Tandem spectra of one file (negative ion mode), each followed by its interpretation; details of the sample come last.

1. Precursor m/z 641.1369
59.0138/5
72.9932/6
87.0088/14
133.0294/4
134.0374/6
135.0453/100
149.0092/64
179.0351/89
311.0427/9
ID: Small ions: 87.0088 C3H3O3-, 72.9932 C2HO3-. Tentative formulas, best first: C27H29O18- (94% of fragment height). The first would be C27H30O18 as [M-H]-. CE 27.5.

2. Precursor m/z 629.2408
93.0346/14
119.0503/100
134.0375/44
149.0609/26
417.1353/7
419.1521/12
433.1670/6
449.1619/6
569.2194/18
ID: Losses from the precursor: C2H4O2 to 569.2194. Small ions: 93.0346 C6H5O-. Tentative formulas, best first: C36H37O10- (97% of fragment height). CE 27.5.

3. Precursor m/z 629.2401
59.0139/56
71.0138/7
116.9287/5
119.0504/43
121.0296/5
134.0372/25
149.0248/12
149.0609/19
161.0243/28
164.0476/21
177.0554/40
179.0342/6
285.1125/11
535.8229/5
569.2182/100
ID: Losses from the precursor: C2H4O2 to 569.2182. Small ions: 71.0138 C3H3O2-, 59.0139 C2H3O2-. Tentative formulas, best first: C36H37O10- (90% of fragment height). The first would be C36H38O10 as [M-H]-. CE 27.5.

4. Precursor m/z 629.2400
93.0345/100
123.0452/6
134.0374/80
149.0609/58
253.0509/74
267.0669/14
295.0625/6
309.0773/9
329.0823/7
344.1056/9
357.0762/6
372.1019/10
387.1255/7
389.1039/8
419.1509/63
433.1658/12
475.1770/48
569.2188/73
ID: Losses from the precursor: C2H4O2 to 569.2188. Best ion formula, uncertain: C36H37O10-. CE 27.5.

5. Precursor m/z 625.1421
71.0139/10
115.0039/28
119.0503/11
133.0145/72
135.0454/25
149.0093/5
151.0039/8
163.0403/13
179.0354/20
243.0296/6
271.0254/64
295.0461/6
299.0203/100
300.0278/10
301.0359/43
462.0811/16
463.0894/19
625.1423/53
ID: Losses from the precursor: C6H10O5 to 463.0894, C12H20O10 to 301.0359. Tentatively q-Gal-glu, O=c1c(OC2OC(CO)C(O)C(O)C2O)c(-c2ccc(O)c(O)c2)oc2cc(OC3OC(CO)C(O)C(O)C3O)cc(O)c12 or a related isomer (C27H30O17, [M-H]-). Class: Flavonoids. CE 27.5.
Chance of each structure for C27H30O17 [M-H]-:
0.60 q-Gal-glu, O=c1c(OC2OC(CO)C(O)C(O)C2O)c(-c2ccc(O)c(O)c2)oc2cc(OC3OC(CO)C(O)C(O)C3O)cc(O)c12
0.04 COC1OC(Oc2cc(O)c3c(=O)c(OC4OC(CO)C(O)C(O)C4O)c(-c4ccc(O)c(O)c4)oc3c2)C(O)C(O)C1O
0.36 none of these

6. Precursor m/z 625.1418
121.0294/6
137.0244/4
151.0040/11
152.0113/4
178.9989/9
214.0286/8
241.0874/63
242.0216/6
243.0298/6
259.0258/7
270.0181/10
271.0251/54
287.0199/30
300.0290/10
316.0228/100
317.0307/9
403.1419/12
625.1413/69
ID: Tentatively myricetin 3-O-[beta-glucosyl-(1->2)-rhamnoside], CC1OC(Oc2c(-c3cc(O)c(O)c(O)c3)oc3cc(O)cc(O)c3c2=O)C(OC2OC(CO)C(O)C(O)C2O)C(O)C1O or a related isomer (C27H30O17, [M-H]-). Class: Flavonoids. CE 27.5.
Chance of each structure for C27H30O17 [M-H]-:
0.23 myricetin 3-O-[beta-glucosyl-(1->2)-rhamnoside], CC1OC(Oc2c(-c3cc(O)c(O)c(O)c3)oc3cc(O)cc(O)c3c2=O)C(OC2OC(CO)C(O)C(O)C2O)C(O)C1O
0.13 myricetin-3-rutinoside, CC1OC(OCC2OC(Oc3c(-c4cc(O)c(O)c(O)c4)oc4cc(O)cc(O)c4c3=O)C(O)C(O)C2O)C(O)C(O)C1O
0.05 CC1OC(Oc2c(-c3cc(O)c(O)c(O)c3)oc3cc(O)cc(O)c3c2=O)C(O)C(OC2OC(CO)C(O)C(O)C2O)C1O
0.59 none of these

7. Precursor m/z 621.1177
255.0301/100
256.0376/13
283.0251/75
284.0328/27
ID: Best ion formula, uncertain: C32H26ClO11-. CE 27.5.

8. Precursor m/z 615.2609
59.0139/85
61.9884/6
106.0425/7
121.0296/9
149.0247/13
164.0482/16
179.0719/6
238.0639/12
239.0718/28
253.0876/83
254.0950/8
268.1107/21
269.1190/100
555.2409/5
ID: Small ions: 59.0139 C2H3O2-. Tentative formulas, best first: C36H39O9- (97% of fragment height). CE 27.5.

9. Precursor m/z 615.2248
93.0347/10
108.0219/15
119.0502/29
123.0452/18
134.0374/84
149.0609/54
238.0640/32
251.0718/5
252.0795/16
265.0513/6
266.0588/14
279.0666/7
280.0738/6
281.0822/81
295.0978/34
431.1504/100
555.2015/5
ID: Small ions: 123.0452 C7H7O2-, 93.0347 C6H5O-. Tentative formulas, best first: C35H35O10- (98% of fragment height). CE 27.5.

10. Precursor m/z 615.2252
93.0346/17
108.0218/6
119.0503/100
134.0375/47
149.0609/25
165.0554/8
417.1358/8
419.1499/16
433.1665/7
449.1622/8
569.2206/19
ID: Losses from the precursor: CH2O2 to 569.2206. Small ions: 93.0346 C6H5O-. Possible markers: 93.0346 (phenolate). Tentative formulas, best first: C35H35O10- (97% of fragment height). CE 27.5.

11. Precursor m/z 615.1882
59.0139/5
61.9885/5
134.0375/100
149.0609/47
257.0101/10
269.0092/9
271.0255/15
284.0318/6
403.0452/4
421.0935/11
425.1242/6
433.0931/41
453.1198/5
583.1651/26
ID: Tentative formulas, best first: C22H35N2O18- (94% of fragment height). CE 27.5.

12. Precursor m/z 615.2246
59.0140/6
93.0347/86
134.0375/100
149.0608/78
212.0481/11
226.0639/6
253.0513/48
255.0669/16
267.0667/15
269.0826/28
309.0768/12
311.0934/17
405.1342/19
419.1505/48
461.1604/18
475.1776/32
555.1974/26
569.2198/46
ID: Losses from the precursor: CH2O2 to 569.2198. Best ion formula, uncertain: C35H35O10-. CE 27.5.

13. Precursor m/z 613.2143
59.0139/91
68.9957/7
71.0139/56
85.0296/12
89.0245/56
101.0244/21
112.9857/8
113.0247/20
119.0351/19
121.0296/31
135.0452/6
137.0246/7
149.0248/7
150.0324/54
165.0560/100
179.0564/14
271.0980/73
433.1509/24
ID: Losses from the precursor: C6H12O6 to 433.1509. Best ion formula, uncertain: C28H37O15-. CE 27.5.

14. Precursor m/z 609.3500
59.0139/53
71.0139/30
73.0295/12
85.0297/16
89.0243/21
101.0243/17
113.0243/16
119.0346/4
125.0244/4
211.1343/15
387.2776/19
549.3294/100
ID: Losses from the precursor: C2H4O2 to 549.3294. Small ions: 113.0243 C5H5O3-, 101.0243 C4H5O3-, 89.0243 C3H5O3-, 85.0297 C4H5O2-, 73.0295 C3H5O2-, 71.0139 C3H3O2-, 59.0139 C2H3O2-. Possible markers: 113.0243 (hexuronic acid or hexose fragment), 89.0243 (lactate). Tentative formulas, best first: C30H49N4O9- (95% of fragment height). CE 27.5.

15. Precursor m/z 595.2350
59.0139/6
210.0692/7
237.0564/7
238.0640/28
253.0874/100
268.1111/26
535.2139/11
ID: Losses from the precursor: C2H4O2 to 535.2139. Small ions: 59.0139 C2H3O2-. Tentative formulas, best first: C24H39N2O15- (94% of fragment height); C36H35O8- (94% of fragment height). CE 27.5.

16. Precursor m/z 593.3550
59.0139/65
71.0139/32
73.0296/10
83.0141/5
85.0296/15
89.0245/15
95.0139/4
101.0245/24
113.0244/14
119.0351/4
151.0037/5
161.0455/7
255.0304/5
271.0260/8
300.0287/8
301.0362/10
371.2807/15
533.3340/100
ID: Losses from the precursor: C2H4O2 to 533.3340. Best ion formula, uncertain: C29H53O12-. CE 27.5.

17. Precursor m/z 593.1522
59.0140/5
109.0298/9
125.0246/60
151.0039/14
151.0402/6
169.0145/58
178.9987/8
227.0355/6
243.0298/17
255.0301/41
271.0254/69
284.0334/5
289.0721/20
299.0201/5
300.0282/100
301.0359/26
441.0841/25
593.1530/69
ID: Likely quercetin-O-deoxyhexosyl-deoxyhexoside, CC1OC(OC2C(Oc3c(-c4ccc(O)c(O)c4)oc4cc(O)cc(O)c4c3=O)OC(C)C(O)C2O)C(O)C(O)C1O or a close isomer (C27H30O15, [M-H]-). Class: Flavonoids. CE 27.5.

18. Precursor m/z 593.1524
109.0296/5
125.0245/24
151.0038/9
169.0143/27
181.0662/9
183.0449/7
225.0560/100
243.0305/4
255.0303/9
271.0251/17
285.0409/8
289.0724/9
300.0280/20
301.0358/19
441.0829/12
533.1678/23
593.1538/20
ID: Ion C27H29O15-, likely [M-H]- of C27H30O15; structure open. CE 27.5.

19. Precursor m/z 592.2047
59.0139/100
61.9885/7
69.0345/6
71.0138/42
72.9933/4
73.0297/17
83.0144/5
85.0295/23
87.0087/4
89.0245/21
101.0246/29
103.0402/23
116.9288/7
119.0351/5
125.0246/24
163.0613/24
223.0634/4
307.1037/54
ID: Best ion formula, uncertain: C28H34NO13-. CE 27.5.

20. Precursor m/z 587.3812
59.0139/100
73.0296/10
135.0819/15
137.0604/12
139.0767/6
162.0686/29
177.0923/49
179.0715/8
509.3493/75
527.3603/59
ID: Losses from the precursor: C2H4O2 to 527.3603. Small ions: 135.0819 C9H11O-, 73.0296 C3H5O2-, 59.0139 C2H3O2-. Tentative formulas, best first: C31H55O10- (93% of fragment height). The first would be C29H52O8 as [M+CH3COO]-. CE 27.5.

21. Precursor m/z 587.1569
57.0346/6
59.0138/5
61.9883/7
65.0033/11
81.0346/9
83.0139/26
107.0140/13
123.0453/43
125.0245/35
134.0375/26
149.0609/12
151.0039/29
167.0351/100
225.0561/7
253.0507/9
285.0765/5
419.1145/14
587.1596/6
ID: Ion C32H27O11-, likely [M-H]- of C32H28O11; structure open. CE 27.5.

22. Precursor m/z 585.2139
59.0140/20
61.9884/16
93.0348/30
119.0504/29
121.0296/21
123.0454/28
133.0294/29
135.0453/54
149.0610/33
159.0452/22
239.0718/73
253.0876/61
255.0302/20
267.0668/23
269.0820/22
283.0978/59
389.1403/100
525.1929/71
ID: Losses from the precursor: C2H4O2 to 525.1929. Best ion formula, uncertain: C34H33O9-. CE 27.5.

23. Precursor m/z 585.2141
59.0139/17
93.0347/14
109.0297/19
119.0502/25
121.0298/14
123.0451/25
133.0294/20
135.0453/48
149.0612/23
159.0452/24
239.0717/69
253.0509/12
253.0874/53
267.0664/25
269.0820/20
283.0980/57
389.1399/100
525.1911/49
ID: Best ion formula, uncertain: C34H33O9-. CE 27.5.

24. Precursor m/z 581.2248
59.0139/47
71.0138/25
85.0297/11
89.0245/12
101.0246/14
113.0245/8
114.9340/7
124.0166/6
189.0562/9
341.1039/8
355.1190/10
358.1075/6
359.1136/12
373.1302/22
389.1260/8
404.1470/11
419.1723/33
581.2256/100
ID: Losses from the precursor: C6H10O5 to 419.1723. Ion C28H37O13-, likely [M-H]- of C28H38O13; structure open. CE 27.5.
Chance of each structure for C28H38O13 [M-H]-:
0.10 Lyoniresinol 9-glucoside, COc1cc(C2c3c(cc(OC)c(O)c3OC)CC(COC3OC(CO)C(O)C(O)C3O)C2CO)cc(OC)c1O
0.08 Lyoniresinol 9'-glucoside, COc1cc(C2c3c(cc(OC)c(O)c3OC)CC(CO)C2COC2OC(CO)C(O)C(O)C2O)cc(OC)c1O
0.82 none of these

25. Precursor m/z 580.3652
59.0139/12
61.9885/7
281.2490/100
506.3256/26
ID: Tentatively the lipid LPC 18:1 (C26H52NO7P, [M+CH3COO]-). CE 27.5.

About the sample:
Species named by the depositors: Cercis glabra
Instrument: Q Exactive
Dataset: Reference metabolome of Cercis glabra, several tissues, redundant spectra removed
